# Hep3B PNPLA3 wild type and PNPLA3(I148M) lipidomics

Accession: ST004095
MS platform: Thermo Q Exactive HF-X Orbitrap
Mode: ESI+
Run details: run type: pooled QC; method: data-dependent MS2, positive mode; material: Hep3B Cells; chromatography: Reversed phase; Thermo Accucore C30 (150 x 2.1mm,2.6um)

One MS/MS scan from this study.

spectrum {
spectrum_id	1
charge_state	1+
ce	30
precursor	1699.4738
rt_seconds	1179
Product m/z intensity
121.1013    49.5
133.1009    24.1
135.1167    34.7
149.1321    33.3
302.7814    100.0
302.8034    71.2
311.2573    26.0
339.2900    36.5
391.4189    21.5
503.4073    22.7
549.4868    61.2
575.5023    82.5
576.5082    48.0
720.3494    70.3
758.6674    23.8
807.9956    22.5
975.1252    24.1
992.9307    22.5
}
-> Best ion formula, uncertain: C108H196NO12+. Another ion of the same compound would help confirm this. Much of the strong signal is not assigned to this ion.
